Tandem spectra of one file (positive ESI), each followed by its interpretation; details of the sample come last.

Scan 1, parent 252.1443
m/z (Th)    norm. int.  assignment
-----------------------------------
101.0600    6           C5H9O2+
107.0704    5           C4H11O3+
111.0441    12          C6H7O2+
129.0546    14          C6H9O3+
147.0652    7           C6H11O4+
155.0701    10          C8H11O3+ (loss of C2H11NO3)
173.0806    64          C8H13O4+ (loss of C2H9NO2)
217.1070    100         C10H17O5+ (loss of H2O + NH3)
217.1281    4
218.1093    6
Result: Tentatively 6-[2-(2-hydroxyethoxy)ethoxy]-6-oxohexanoic acid, O=C(O)CCCCC(=O)OCCOCCO or a related isomer (C10H18O6, [M+NH4]+). Confidence 0.52. Elutes at 10.4 min.
Chance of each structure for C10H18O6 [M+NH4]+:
  6-[2-(2-hydroxyethoxy)ethoxy]-6-oxohexanoic acid, O=C(O)CCCCC(=O)OCCOCCO 0.41
  bis(2-hydroxyethyl) hexanedioate, O=C(CCCCC(=O)OCCO)OCCO 0.22
  bis(2-hydroxyethyl) 3-methylpentanedioate, CC(CC(=O)OCCO)CC(=O)OCCO 0.04
  other 0.33

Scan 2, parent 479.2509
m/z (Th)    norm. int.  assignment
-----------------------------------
64.9823     29
64.9861     17          HO4+
70.0656     14          C4H8N+
72.0812     11          C4H10N+
86.0968     78          C5H12N+
102.0552    9           C4H8NO2+
120.0809    100         C8H10N+
215.1391    54          C10H19N2O3+
237.1234    99          C12H17N2O3+
243.1338    73          C11H19N2O4+
Result: Ion C23H35N4O7+, likely [M+H]+ of C23H34N4O7; structure open. Confidence 0.84. Elutes at 11.3 min.
Chance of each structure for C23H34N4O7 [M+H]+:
  Glu-Leu-Phe-Ala, CC(C)CC(NC(=O)C(N)CCC(=O)O)C(=O)NC(Cc1ccccc1)C(=O)NC(C)C(=O)O 0.13
  CC(C)CC(N)C(=O)NC(CCC(=O)O)C(=O)NC(Cc1ccccc1)C(=O)NC(C)C(=O)O (in silico) 0.05
  other 0.82

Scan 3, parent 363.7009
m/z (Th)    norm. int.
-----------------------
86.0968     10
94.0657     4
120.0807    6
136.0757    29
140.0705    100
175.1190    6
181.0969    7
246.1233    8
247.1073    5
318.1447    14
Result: By mass alone: 140.0705 C7H10NO2+, 136.0757 C8H10NO+, 120.0807 C8H10N+, 86.0968 C5H12N+. Often a marker: 136.0757 (tyrosine immonium); isomers are possible. Formula: undetermined. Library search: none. Elutes at 10.3 min.

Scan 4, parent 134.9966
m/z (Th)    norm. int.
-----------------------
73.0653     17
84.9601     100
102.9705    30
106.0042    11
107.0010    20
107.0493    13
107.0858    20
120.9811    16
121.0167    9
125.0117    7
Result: Reads as metal adduct ion. Confidence 0.83. Elutes at 11.0 min.

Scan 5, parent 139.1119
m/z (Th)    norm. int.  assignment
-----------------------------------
55.0548     17          C4H7+ (loss of C5H8O)
69.0340     42          C4H5O+ (loss of C5H10)
69.0703     27          C5H9+ (loss of C4H6O)
83.0496     41          C5H7O+ (loss of C4H8)
83.0860     18          C6H11+ (loss of C3H4O)
93.0703     33          C7H9+ (loss of C2H6O)
95.0494     18          C6H7O+ (loss of C3H8)
121.0286    100
121.1010    24          C9H13+ (loss of H2O)
139.1117    95          C9H15O+ precursor
Result: Composition C9H15O+; not identified further. Confidence 1.00. Elutes at 11.3 min.

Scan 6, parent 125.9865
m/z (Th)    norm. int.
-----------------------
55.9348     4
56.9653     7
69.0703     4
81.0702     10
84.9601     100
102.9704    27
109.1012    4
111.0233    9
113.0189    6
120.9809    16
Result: Probably not a sample metabolite as such: calcium adduct ion, CaC3H4NO2+. Confidence 0.65. Elutes at 10.1 min.

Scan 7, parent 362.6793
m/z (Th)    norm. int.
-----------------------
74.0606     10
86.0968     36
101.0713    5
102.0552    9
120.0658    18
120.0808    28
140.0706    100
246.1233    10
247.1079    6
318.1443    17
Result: By mass alone: 140.0706 C7H10NO2+, 120.0808 C8H10N+, 120.0658 C4H10NO3+, 102.0552 C4H8NO2+, 101.0713 C4H9N2O+, 86.0968 C5H12N+, 74.0606 C3H8NO+. Often a marker: 120.0808 (phenylalanine immonium), 86.0968 (leucine or isoleucine immonium); isomers are possible. Formula: undetermined. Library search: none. Elutes at 10.2 min.

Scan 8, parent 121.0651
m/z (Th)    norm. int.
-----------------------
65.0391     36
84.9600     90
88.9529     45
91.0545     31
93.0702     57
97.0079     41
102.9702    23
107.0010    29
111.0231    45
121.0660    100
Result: Composition C8H9O+; not identified further. This ion alone may not settle the call. Elutes at 10.2 min.

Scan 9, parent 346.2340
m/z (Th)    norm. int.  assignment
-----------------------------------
70.0655     3
74.0606     3
86.0968     16          C5H12N+
101.0710    6           C4H9N2O+
132.1018    3
143.1178    4           C7H15N2O+
187.1440    100         C9H19N2O2+
188.1486    7
215.1389    35          C10H19N2O3+
245.1853    4
Result: Tentatively Thr-Leu-Ile, CCC(C)C(NC(=O)C(CC(C)C)NC(=O)C(N)C(C)O)C(=O)O or a related isomer (C16H31N3O5, [M+H]+). Class: Polypeptides. Confidence 0.52. Elutes at 10.7 min.
Chance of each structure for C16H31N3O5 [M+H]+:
  Thr-Ile-Ile, CCC(C)C(NC(=O)C(NC(=O)C(N)C(C)O)C(C)CC)C(=O)O 0.13
  Thr-Ile-Leu, CCC(C)C(NC(=O)C(N)C(C)O)C(=O)NC(CC(C)C)C(=O)O 0.07
  Thr-Leu-Ile, CCC(C)C(NC(=O)C(CC(C)C)NC(=O)C(N)C(C)O)C(=O)O 0.05
  other 0.75

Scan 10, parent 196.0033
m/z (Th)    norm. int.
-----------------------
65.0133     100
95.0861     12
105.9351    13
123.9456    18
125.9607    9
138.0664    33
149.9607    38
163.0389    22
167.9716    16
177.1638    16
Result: Neutral losses: C2H4 to 167.9716, C2H6O to 149.9607. Formula: undetermined. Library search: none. Elutes at 10.2 min.

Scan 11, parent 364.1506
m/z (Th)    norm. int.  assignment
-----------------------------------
94.0653     6           C6H8N+
96.0810     3
128.0705    2
140.0705    100         C7H10NO2+
141.0739    4
261.1228    5
318.1446    21          C16H20N3O4+ (loss of CH2O2)
319.1469    2
320.1616    2
364.1499    62          C17H22N3O6+ precursor
Result: Best ion formula, uncertain: C17H22N3O6+. Confidence 0.59. Elutes at 10.8 min.

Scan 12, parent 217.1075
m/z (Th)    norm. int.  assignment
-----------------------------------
69.0703     4           C5H9+
83.0493     6           C5H7O+
89.0601     20          C4H9O2+
101.0598    10          C5H9O2+
111.0442    47          C6H7O2+
129.0545    20          C6H9O3+ (loss of C4H8O2)
155.0702    84          C8H11O3+ (loss of C2H6O2)
173.0808    100         C8H13O4+ (loss of C2H4O)
199.0967    11          C10H15O4+ (loss of H2O)
217.1071    98          C10H17O5+ precursor
Result: Best ion formula, uncertain: C10H17O5+. This scan alone may not settle the call. Confidence 0.86. Elutes at 10.5 min.

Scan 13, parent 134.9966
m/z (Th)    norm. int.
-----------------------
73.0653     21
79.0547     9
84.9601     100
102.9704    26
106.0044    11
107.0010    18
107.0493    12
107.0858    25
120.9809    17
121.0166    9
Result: Reads as metal adduct ion. Confidence 0.83. Elutes at 10.5 min.

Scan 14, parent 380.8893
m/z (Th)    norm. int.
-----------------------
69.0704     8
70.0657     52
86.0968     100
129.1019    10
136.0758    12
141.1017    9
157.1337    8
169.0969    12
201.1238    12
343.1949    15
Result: By mass alone: 157.1337 C8H17N2O+, 136.0758 C8H10NO+, 86.0968 C5H12N+, 70.0657 C4H8N+, 69.0704 C5H9+. Often a marker: 86.0968 (leucine or isoleucine immonium), 70.0657 (proline immonium); isomers are possible. Formula: undetermined. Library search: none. Elutes at 10.2 min.

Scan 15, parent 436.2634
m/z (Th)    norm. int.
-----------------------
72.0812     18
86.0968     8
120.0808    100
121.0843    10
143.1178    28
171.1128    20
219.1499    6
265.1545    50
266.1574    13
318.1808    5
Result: Ion C22H35N4O5+, likely [M+H]+ of C22H34N4O5; structure open. Class: Polypeptides. The selected precursor is its M+1 isotope peak. Confidence 0.90. Elutes at 11.4 min.

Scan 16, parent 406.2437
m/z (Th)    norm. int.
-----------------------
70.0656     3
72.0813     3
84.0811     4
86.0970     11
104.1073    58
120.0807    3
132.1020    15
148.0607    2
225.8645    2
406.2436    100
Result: By mass alone: 132.1020 C6H14NO2+, 120.0807 C8H10N+, 104.1073 C5H14NO+, 86.0970 C5H12N+, 84.0811 C5H10N+, 72.0813 C4H10N+, 70.0656 C4H8N+. Often a marker: 104.1073 (choline), 86.0970 (leucine or isoleucine immonium); isomers are possible. Candidate ion formulas, none certain: C19H36NO8+ (78% of fragment height). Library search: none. Elutes at 11.0 min.

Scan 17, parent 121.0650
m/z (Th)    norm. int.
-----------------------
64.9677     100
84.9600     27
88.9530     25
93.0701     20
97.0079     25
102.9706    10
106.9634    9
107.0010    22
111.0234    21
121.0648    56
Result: Composition C8H9O+; not identified further. This scan alone may not settle the call. Some main peaks are unassigned, so the spectrum may be mixed. Elutes at 10.9 min.

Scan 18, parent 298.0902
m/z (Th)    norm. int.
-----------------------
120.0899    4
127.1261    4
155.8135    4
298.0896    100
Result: Composition C11H17NNaO7+; not identified further. This ion alone may not settle the call. Elutes at 11.1 min.

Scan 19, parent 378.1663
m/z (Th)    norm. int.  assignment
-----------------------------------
86.0970     5           C5H12N+
94.0654     4           C6H8N+
96.0811     3
140.0706    100         C7H10NO2+
141.0736    4
243.0867    3
260.1390    6           C14H18N3O2+
261.1228    6
332.1596    10
378.1660    28          C18H24N3O6+ precursor
Result: Ion C18H24N3O6+, likely [M+H]+ of C18H23N3O6; structure open. Confidence 0.71. Elutes at 11.0 min.

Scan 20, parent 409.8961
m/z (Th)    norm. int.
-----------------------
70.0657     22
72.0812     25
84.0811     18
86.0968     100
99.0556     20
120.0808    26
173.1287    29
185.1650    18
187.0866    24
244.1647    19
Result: By mass alone: 173.1287 C8H17N2O2+, 120.0808 C8H10N+, 99.0556 C4H7N2O+, 86.0968 C5H12N+, 84.0811 C5H10N+, 72.0812 C4H10N+, 70.0657 C4H8N+. Often a marker: 120.0808 (phenylalanine immonium), 84.0811 (lysine or pipecolate immonium), 70.0657 (proline immonium); isomers are possible. Formula: undetermined. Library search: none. Elutes at 11.0 min.

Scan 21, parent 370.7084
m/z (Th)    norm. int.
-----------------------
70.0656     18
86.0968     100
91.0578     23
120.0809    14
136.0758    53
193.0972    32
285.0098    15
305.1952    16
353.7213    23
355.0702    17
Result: By mass alone: 136.0758 C8H10NO+, 120.0809 C8H10N+, 86.0968 C5H12N+, 70.0656 C4H8N+. Often a marker: 136.0758 (tyrosine immonium), 86.0968 (leucine or isoleucine immonium), 70.0656 (proline immonium); isomers are possible. Formula: undetermined. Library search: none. Elutes at 11.0 min.

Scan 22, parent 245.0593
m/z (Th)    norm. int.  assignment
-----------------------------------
86.0969     9
87.0142     30
126.9962    28          C4H3N2OS+
132.0114    13          C4H6NO2S+
172.0059    9           C6H6NO3S+ (loss of C3H7NO)
188.0011    12          C6H6NO4S+ (loss of C3H7N)
199.0174    12          C7H7N2O3S+ (loss of C2H6O)
199.0534    63          C8H11N2O2S+ (loss of CH2O2)
216.0324    15          C8H10NO4S+ (loss of CH3N)
245.0590    100         C9H13N2O4S+ precursor
Result: [M+H]+ of C9H12N2O4S, probably Pidotimod, O=C(O)C1CSCN1C(=O)C1CCC(O)=N1. Class: Carboxylic acids and derivatives. Confidence 0.89. Elutes at 10.3 min.
Chance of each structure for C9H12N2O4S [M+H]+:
  Pidotimod, O=C(O)C1CSCN1C(=O)C1CCC(O)=N1 0.89
  other 0.11

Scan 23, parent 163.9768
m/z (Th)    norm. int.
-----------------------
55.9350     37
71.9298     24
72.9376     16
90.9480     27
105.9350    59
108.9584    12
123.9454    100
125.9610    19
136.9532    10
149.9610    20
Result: Reads as inorganic or metal-containing ion. Confidence 0.80. Elutes at 10.5 min.

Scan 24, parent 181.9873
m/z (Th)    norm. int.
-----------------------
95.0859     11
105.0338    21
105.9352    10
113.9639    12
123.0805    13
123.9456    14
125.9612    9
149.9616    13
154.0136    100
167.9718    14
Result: Reads as inorganic or metal-containing ion. Confidence 0.65. Elutes at 11.0 min.

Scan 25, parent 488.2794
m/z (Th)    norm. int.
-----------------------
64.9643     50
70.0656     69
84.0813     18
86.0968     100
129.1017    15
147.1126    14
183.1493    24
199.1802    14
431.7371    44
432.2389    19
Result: By mass alone: 147.1126 C6H15N2O2+, 86.0968 C5H12N+, 84.0813 C5H10N+, 70.0656 C4H8N+. Often a marker: 86.0968 (leucine or isoleucine immonium), 84.0813 (lysine or pipecolate immonium), 70.0656 (proline immonium); isomers are possible. Formula: undetermined. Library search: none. Elutes at 10.8 min.

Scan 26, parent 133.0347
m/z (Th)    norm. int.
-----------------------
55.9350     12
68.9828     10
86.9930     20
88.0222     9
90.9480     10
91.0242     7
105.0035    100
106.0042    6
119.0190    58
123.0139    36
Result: Probably not a sample metabolite as such: magnesium adduct ion, MgC3H9O4+. Confidence 0.97. Elutes at 10.9 min.

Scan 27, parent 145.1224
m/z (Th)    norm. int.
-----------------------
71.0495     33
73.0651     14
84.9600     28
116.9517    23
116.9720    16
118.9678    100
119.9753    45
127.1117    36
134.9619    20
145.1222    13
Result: Ion C8H17O2+, likely [M+H]+ of C8H16O2; structure open. Some main peaks are unassigned, so the spectrum may be mixed. Elutes at 10.7 min.

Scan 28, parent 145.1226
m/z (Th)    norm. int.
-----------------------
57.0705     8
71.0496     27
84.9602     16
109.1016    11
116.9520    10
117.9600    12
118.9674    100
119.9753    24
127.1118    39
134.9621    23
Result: Ion C8H17O2+, likely [M+H]+ of C8H16O2; structure open. Some main peaks are unassigned, so the spectrum may be mixed. Elutes at 10.2 min.

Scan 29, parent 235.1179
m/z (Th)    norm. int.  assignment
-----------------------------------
65.9453     20
65.9492     8
101.0601    18          C5H9O2+
107.0707    7           C4H11O3+
111.0445    32          C6H7O2+
129.0549    21          C6H9O3+
147.0648    11          C6H11O4+ (loss of C4H8O2)
155.0705    35          C8H11O3+ (loss of C2H8O3)
173.0808    100         C8H13O4+ (loss of C2H6O2)
217.1067    58          C10H17O5+ (loss of H2O)
Result: Tentatively 6-[2-(2-hydroxyethoxy)ethoxy]-6-oxohexanoic acid, O=C(O)CCCCC(=O)OCCOCCO (C10H18O6, [M+H]+). Class: Hydroxy acids and derivatives. Confidence 0.52. Elutes at 10.5 min.
Chance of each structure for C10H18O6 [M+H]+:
  6-[2-(2-hydroxyethoxy)ethoxy]-6-oxohexanoic acid, O=C(O)CCCCC(=O)OCCOCCO 0.52
  bis(2-hydroxyethyl) hexanedioate, O=C(CCCCC(=O)OCCO)OCCO 0.18
  other 0.30

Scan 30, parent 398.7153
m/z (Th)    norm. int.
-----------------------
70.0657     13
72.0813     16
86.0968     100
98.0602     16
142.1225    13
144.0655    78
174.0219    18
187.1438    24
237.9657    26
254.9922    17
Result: By mass alone: 144.0655 C6H10NO3+, 98.0602 C5H8NO+, 86.0968 C5H12N+, 72.0813 C4H10N+, 70.0657 C4H8N+. Often a marker: 86.0968 (leucine or isoleucine immonium); isomers are possible. Formula: undetermined. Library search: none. Elutes at 10.2 min.

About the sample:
Species: Pavona decussata
MS platform: ThermoTM Q-ExactiveTM mass spectrometer
Preparation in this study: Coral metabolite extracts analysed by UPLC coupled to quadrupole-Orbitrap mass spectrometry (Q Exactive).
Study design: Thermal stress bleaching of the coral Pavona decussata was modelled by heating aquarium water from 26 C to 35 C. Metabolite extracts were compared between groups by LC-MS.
Run details: material: coral
Title: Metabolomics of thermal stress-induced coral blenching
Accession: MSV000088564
